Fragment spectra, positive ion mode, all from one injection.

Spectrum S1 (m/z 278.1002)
278.1004:999[precursor] 260.0894:72[C12H15NNaO4+ (loss of H2O)] 232.0951:57[C11H15NNaO3+ (loss of CH2O2)] 196.7674:66 123.0417:144[C5H8NaO2+ (loss of C7H9NO3)] 88.0063:53
Interpretation: Tentative composition C12H17NNaO5+. Eluted at 0.9 min.

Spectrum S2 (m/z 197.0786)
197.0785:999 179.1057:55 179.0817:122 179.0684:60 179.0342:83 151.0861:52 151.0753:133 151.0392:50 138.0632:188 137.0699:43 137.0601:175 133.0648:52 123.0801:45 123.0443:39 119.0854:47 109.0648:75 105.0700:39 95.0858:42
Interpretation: Mass differences fit H2O to 179.0684. Fragments with one fitting formula: 151.0861 C8H11N2O+, 123.0801 C8H11O+, 123.0443 C7H7O2+, 95.0858 C7H11+. Eluted at 0.9 min.

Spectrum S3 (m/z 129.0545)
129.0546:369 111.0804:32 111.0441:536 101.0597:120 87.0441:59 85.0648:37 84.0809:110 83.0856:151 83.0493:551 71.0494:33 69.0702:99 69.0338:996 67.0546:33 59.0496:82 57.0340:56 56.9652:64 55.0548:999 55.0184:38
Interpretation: Mass differences fit H2O to 111.0441, CH2O2 to 83.0493, C2H4O2 to 69.0338, C2H2O3 to 55.0548. Fragments with one fitting formula: 111.0441 C6H7O2+, 101.0597 C5H9O2+, 87.0441 C4H7O2+, 83.0493 C5H7O+, 69.0702 C5H9+, 69.0338 C4H5O+, 59.0496 C3H7O+, 57.0340 C3H5O+. Eluted at 0.9 min.

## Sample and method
Source given for the study: environmental samples
Mass spectrometer: Q Exactive
Preparation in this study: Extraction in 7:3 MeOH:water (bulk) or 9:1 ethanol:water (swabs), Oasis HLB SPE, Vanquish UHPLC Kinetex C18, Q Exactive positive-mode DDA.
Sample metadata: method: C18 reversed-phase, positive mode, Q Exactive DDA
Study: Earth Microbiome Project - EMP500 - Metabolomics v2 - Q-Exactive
